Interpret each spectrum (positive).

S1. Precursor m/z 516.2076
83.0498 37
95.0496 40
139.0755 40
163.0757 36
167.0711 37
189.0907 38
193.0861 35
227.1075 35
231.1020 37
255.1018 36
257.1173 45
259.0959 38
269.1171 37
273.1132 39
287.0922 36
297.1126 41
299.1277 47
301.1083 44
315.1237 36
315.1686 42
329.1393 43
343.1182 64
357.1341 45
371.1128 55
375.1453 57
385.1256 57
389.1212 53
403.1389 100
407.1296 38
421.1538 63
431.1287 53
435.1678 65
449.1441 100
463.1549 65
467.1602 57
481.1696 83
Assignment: Best ion formula, uncertain: C23H34NO12+. Retention time: 5.2 min.

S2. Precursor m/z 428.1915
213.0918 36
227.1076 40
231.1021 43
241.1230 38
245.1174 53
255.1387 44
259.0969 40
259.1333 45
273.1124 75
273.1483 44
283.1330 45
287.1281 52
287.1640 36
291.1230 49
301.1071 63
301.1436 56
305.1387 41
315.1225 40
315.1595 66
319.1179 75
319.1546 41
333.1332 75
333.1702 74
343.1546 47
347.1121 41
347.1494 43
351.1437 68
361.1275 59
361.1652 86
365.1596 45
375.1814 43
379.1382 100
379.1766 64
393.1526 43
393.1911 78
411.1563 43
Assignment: Ion C20H30NO9+, likely [M+NH4]+ of C20H26O9; structure open. Retention time: 7.5 min.

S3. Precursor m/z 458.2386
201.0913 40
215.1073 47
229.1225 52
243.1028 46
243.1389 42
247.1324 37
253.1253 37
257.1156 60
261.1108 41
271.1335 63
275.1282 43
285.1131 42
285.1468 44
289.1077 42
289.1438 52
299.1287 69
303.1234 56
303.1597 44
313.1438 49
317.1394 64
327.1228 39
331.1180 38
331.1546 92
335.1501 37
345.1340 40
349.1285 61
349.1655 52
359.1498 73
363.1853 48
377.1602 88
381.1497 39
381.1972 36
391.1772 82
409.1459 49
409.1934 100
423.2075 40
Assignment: Likely calcium adduct ion: CaC17H39N4O6Na+. (p = 0.77). Retention time: 9.0 min.

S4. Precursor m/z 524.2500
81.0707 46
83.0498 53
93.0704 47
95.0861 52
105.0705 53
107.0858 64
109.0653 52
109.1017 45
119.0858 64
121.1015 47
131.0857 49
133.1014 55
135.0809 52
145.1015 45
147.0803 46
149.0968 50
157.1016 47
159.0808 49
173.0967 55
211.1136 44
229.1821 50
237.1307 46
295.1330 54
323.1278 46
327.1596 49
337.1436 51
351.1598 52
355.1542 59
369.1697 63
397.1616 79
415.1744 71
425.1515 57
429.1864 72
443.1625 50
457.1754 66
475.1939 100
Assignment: Best ion formula, uncertain: C26H38NO10+. The call may need more than this one scan. (p = 0.70). Retention time: 9.2 min.
Assigned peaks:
  81.0707 C6H9+
  83.0498 C5H7O+
  93.0704 C7H9+
  95.0861 C7H11+
  105.0705 C8H9+
  107.0858 C8H11+
  109.0653 C7H9O+
  109.1017 C8H13+
  119.0858 C9H11+
  121.1015 C9H13+
  131.0857 C10H11+
  133.1014 C10H13+
  135.0809 C9H11O+
  145.1015 C11H13+
  147.0803 C10H11O+
  149.0968 C10H13O+
  157.1016 C12H13+
  159.0808 C11H11O+
  173.0967 C12H13O+
  327.1596 C20H23O4+ (loss of C6H15NO6)

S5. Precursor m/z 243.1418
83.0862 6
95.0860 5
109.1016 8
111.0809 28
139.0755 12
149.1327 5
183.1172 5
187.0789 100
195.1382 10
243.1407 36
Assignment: Ion C13H23O2S+, likely [M+H]+ of C13H22O2S; structure open. (p = 0.73). Retention time: 10.1 min.
Assigned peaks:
  83.0862 C6H11+ (loss of C7H12O2S)
  95.0860 C7H11+ (loss of C6H12O2S)
  109.1016 C8H13+ (loss of C5H10O2S)
  111.0809 C7H11O+ (loss of C6H12OS)
  139.0755 C8H11O2+ (loss of C5H12S)
  149.1327 C11H17+ (loss of C2H6O2S)
  187.0789 C9H15O2S+ (loss of C4H8)
  195.1382 C12H19O2+ (loss of CH4S)
  243.1407 C13H23O2S+ (precursor)

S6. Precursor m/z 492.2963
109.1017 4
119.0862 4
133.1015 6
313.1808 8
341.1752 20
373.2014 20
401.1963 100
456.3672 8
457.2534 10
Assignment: Ion C27H42NO7+, likely [M+NH4]+ of C27H38O7; structure open. Much of the strong signal is not assigned to this ion. Retention time: 10.8 min.

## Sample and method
Source given for the study: environmental samples
MS platform: Q Exactive
Preparation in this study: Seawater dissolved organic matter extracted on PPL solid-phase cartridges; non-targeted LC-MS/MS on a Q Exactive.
Run details: setting: California Current Ecosystem, summer 2019; extract: PPL solid-phase extraction; material: seawater dissolved organic matter, PPL extract
Study: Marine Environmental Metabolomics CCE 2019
